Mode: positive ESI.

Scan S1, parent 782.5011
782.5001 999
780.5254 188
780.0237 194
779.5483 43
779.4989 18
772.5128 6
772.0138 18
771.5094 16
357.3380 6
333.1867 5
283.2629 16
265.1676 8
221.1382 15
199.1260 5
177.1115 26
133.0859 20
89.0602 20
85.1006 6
Fragments with one fitting formula: 133.0859 C6H13O3+, 89.0602 C4H9O2+. tR 438 s.

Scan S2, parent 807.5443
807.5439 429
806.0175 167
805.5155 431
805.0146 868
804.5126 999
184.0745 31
Ion formula probably C40H80NaO14+. This ion alone may not settle the call. Some main peaks are unassigned, so the spectrum may be mixed. tR 438 s.

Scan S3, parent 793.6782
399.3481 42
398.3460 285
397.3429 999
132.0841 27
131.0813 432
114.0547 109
Ion formula probably C46H89N4O6+. This ion alone may not settle the call. (p = 0.70). tR 440 s.

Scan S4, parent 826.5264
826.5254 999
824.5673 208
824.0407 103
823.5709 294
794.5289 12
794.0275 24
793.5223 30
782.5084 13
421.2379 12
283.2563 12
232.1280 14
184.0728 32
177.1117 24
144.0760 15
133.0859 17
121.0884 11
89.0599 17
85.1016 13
Fragments with one fitting formula: 144.0760 C5H10N3O2+, 133.0859 C6H13O3+, 89.0599 C4H9O2+. tR 438 s.

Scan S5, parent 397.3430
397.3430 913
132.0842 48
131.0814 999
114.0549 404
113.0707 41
Likely formula C23H44N2O3 ([M+H]+, ion C23H45N2O3+). (p = 0.79). tR 440 s.
Possible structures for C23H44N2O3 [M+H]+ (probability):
- 16% CCCCCCCCCCCCCCCCCC(=O)NCCN1CCOC1=O (in silico)
- 84% not listed

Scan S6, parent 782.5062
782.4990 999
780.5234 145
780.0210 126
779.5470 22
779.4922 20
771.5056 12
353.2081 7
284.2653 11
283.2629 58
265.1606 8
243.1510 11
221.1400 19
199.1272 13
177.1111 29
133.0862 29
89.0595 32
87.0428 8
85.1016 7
Fragments with one fitting formula: 133.0862 C6H13O3+, 89.0595 C4H9O2+. tR 438 s.

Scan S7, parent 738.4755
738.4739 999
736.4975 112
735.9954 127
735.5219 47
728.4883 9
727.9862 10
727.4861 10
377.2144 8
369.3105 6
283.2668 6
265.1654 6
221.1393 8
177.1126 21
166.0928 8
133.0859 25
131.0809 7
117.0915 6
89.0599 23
Fragments with one fitting formula: 133.0859 C6H13O3+, 131.0809 C5H11N2O2+, 89.0599 C4H9O2+. tR 440 s.

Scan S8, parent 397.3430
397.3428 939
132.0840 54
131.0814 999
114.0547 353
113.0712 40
Peaks explained: 131.0814 C5H11N2O2+, 114.0547 C5H8NO2+. Likely formula C23H44N2O3 ([M+H]+, ion C23H45N2O3+). (p = 0.79). tR 441 s.
Possible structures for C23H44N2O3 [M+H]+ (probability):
- 16% CCCCCCCCCCCCCCCCCC(=O)NCCN1CCOC1=O (in silico)
- 84% not listed
